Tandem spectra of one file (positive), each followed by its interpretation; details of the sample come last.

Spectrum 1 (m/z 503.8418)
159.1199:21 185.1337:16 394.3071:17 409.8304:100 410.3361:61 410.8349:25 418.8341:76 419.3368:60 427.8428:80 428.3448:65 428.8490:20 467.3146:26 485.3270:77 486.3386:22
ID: Formula: undetermined. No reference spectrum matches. Retention time: 337 s.

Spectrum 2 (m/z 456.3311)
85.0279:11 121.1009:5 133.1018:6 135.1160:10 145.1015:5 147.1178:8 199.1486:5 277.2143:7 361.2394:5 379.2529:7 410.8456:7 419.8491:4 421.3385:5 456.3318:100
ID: Ion formula probably C25H46NO6+. Retention time: 342 s.

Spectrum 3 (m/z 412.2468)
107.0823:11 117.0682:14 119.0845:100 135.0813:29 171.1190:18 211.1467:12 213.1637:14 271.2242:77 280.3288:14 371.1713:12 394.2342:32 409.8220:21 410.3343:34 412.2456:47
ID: Ion formula probably C18H39NO7P+. This scan alone may not settle the call. Retention time: 346 s.

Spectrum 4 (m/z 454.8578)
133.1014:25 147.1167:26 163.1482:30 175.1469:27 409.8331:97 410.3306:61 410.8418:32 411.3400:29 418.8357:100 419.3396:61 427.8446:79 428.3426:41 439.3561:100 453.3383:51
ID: Losses from the precursor: 2 H2O to 418.8357. By mass alone: 163.1482 C12H19+, 147.1167 C11H15+, 133.1014 C10H13+. Formula: undetermined. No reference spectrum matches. Retention time: 347 s.

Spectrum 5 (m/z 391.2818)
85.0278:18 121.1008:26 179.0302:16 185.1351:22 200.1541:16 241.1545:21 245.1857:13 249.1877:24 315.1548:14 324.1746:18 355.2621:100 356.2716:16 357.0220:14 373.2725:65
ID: Losses from the precursor: H2O to 373.2725, 2 H2O to 355.2621. By mass alone: 121.1008 C9H13+, 85.0278 C4H5O2+. Formula: undetermined. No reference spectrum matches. Retention time: 353 s.

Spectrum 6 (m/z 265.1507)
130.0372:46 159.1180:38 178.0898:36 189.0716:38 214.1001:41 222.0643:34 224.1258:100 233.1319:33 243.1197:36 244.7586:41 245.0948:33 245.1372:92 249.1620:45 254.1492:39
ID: Formula: undetermined. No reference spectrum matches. Retention time: 357 s.

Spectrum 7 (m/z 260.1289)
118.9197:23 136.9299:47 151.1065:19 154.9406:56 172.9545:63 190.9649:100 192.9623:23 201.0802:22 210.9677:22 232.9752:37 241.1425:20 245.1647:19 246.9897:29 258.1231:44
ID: Reads as inorganic or metal-containing ion. This scan alone may not settle the call. Confidence 0.63. Retention time: 406 s.

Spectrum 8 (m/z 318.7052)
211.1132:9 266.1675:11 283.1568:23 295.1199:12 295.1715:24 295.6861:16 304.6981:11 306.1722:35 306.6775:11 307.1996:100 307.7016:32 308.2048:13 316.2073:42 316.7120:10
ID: Formula: undetermined. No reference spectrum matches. Retention time: 418 s.

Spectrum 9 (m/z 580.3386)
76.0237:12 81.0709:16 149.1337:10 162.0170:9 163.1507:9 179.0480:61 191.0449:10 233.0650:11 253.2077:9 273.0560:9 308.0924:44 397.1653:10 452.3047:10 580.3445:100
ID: Tentatively CC(C)=CCCC(C)=CCCC(C)=CCCC(C)=CCSCC(NC(=O)CCC(N)C(=O)O)C(=O)NCC(=O)O or a related isomer (C30H49N3O6S, [M+H]+). Class: Carboxylic acids and derivatives. This scan alone may not settle the call. Confidence 0.52. Retention time: 425 s.
Peak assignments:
- 81.0709 C6H9+
- 179.0480 C5H11N2O3S+
- 191.0449 C9H7N2O3+
- 233.0650 C7H11N3O6+•
- 273.0560 C13H11N3O2S+•
- 397.1653 C18H27N3O5S+•
- 452.3047 C22H46NO6S+
- 580.3445 C30H50N3O6S+ (precursor)
Candidates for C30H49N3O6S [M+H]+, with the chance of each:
- CC(C)=CCCC(C)=CCCC(C)=CCCC(C)=CCSCC(NC(=O)CCC(N)C(=O)O)C(=O)NCC(=O)O 0.52
- CC(C)=CCCC(C)=CCCC(C)=CCCC(C)=CCNC(CCC(=O)NC(CS)C(=O)NCC(=O)O)C(=O)O 0.07
- other 0.41

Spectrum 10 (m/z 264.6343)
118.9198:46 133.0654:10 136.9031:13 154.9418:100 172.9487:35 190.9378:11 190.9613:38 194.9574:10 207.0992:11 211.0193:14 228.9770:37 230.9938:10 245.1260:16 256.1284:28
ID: Reads as inorganic or metal-containing ion. Confidence 0.65. Retention time: 433 s.

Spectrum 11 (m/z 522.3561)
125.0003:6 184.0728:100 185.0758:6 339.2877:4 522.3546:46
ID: Ion formula C26H53NO7P+; adduct and structure open. This scan alone may not settle the call. Confidence 0.97. Retention time: 444 s.
Peak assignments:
- 125.0003 C2H6O4P+
- 184.0728 C5H15NO4P+
- 522.3546 C26H53NO7P+ (precursor)

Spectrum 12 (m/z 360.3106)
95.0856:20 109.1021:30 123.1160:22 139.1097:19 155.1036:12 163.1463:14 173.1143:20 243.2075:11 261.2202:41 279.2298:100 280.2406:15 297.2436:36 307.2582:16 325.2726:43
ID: Ion formula probably C20H42NO4+. Another ion of the same compound would help confirm this. Confidence 0.79. Retention time: 454 s.
Peak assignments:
- 95.0856 C7H11+
- 109.1021 C8H13+
- 123.1160 C9H15+
- 261.2202 C18H29O+ (loss of C2H13NO3)
- 297.2436 C18H33O3+ (loss of C2H9NO)
- 325.2726 C20H37O3+ (loss of H2O + NH3)

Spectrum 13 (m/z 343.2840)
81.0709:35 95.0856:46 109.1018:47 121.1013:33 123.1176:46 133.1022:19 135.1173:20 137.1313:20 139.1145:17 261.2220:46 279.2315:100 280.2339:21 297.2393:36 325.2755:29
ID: Ion formula C20H39O4+; adduct and structure open. This scan alone may not settle the call. Confidence 0.93. Retention time: 456 s.
Peak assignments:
- 95.0856 C7H11+
- 109.1018 C8H13+
- 121.1013 C9H13+
- 123.1176 C9H15+
- 133.1022 C10H13+
- 135.1173 C10H15+
- 261.2220 C18H29O+ (loss of C2H10O3)
- 279.2315 C18H31O2+ (loss of C2H8O2)

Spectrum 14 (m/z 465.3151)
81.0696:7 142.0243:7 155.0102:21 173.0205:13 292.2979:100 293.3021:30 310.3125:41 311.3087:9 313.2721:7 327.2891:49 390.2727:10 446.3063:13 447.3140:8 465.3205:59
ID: Ion formula probably C23H47NO6P+. The selected precursor is its M+1 isotope peak. Retention time: 460 s.

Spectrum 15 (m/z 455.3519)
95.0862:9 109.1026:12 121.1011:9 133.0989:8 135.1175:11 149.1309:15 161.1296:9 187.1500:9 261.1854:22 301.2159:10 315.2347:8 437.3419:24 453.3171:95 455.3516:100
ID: Ion formula C30H47O3+; adduct and structure open. This scan alone may not settle the call. Retention time: 463 s.

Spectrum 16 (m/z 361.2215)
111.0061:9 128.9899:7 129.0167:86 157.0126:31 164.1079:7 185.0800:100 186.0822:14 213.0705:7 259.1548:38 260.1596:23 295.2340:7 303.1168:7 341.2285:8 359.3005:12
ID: [M+H]+ of C18H32O7; best candidate, uncertain: Tributyl citrate, CCCCOC(=O)CC(O)(CC(=O)OCCCC)C(=O)OCCCC. Confidence 0.58. Retention time: 474 s.
Peak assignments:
- 157.0126 C6H5O5+
- 185.0800 C9H13O4+
- 259.1548 C13H23O5+
Candidates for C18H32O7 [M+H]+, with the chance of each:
- Tributyl citrate, CCCCOC(=O)CC(O)(CC(=O)OCCCC)C(=O)OCCCC 0.58
- tris(2-methylpropyl) 2-hydroxypropane-1,2,3-tricarboxylate, CC(C)COC(=O)CC(O)(CC(=O)OCC(C)C)C(=O)OCC(C)C 0.11
- CCCCOC(=O)CC(O)(CC(=O)OCC(C)C)C(=O)OCC(C)C 0.03
- CCCCOC(=O)CC(O)(CC(=O)OCC(C)C)C(=O)OCCCC 0.03
- other 0.25

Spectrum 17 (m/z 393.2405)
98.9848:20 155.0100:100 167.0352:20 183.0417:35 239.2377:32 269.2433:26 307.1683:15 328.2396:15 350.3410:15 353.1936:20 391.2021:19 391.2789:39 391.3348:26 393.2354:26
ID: Ion formula probably C19H38O6P+. Retention time: 482 s.

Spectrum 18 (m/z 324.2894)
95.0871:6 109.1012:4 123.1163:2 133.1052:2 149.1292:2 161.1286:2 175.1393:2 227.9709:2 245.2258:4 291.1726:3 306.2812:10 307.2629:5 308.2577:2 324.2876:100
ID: Losses from the precursor: NH3 to 307.2629. By mass alone: 123.1163 C9H15+, 109.1012 C8H13+. Formula: undetermined. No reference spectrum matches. Retention time: 495 s.

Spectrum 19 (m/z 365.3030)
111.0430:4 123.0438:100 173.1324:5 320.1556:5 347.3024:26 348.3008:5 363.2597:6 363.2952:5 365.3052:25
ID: C23H41O3+; most likely C23H40O3 as [M+H]+. No structure assigned. This scan alone may not settle the call. Confidence 0.77. Retention time: 510 s.
Peak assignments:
- 123.0438 C7H7O2+
- 173.1324 C13H17+
- 365.3052 C23H41O3+ (precursor)

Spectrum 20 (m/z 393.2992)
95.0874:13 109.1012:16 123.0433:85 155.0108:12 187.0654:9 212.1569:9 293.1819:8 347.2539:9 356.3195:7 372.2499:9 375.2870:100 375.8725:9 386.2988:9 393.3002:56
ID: C24H41O4+; most likely C24H40O4 as [M+H]+. No structure assigned. Retention time: 514 s.

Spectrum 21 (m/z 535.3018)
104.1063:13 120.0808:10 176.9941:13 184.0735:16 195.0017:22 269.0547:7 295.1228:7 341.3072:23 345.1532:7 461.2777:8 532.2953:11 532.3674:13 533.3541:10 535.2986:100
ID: By mass alone: 120.0808 C8H10N+. Commonly read as 120.0808 (phenylalanine immonium), though other structures fit. Formula: undetermined. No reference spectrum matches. Retention time: 522 s.

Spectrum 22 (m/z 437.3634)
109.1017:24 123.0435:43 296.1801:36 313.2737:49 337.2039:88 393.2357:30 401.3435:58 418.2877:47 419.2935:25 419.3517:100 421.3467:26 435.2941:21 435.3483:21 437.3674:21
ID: Ion formula probably C27H49O4+. Much of the strong signal is not assigned to this ion. Retention time: 522 s.

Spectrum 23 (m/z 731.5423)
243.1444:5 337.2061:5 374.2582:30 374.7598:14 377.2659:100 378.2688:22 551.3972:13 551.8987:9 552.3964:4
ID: Ion formula C42H76NaO8+; adduct and structure open. This scan alone may not settle the call. Confidence 0.92. Retention time: 524 s.
Peak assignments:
- 377.2659 C21H38NaO4+

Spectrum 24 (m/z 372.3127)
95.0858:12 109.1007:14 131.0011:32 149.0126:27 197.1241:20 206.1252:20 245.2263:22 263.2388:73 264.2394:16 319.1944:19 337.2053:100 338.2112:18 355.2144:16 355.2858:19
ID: Losses from the precursor: NH3 to 355.2858. By mass alone: 109.1007 C8H13+, 95.0858 C7H11+. Formula: undetermined. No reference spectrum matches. Retention time: 532 s.

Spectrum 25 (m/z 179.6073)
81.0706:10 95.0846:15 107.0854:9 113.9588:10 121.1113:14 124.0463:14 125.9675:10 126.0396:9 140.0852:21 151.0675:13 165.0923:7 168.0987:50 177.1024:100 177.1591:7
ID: Formula: undetermined. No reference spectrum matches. Retention time: 538 s.

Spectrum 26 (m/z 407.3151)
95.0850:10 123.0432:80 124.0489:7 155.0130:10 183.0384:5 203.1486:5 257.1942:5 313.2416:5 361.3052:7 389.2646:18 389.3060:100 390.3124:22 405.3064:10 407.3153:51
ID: Ion formula probably C25H43O4+. This scan alone may not settle the call. Confidence 0.88. Retention time: 541 s.
Peak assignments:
- 95.0850 C7H11+
- 123.0432 C7H7O2+
- 389.3060 C25H41O3+ (loss of H2O)
- 390.3124 C25H42O3+•
- 407.3153 C25H43O4+ (precursor)

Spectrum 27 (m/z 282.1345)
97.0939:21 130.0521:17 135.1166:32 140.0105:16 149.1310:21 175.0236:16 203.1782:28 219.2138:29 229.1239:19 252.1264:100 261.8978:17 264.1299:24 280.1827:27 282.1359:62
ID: By mass alone: 135.1166 C10H15+. Formula: undetermined. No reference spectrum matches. Retention time: 556 s.

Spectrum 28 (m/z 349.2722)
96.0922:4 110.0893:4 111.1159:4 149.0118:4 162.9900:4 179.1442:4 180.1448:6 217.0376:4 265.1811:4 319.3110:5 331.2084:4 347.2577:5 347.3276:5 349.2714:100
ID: Ion formula C20H38NaO3+; adduct and structure open. Another ion of the same compound would help confirm this. Retention time: 558 s.

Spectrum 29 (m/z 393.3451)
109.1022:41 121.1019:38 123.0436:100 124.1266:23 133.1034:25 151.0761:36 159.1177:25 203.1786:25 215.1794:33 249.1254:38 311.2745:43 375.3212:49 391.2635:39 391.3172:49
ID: By mass alone: 151.0761 C9H11O2+, 121.1019 C9H13+. Formula: undetermined. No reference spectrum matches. Retention time: 570 s.

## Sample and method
Species: Mus musculus
MS platform: maXis
Material: feces
Dataset: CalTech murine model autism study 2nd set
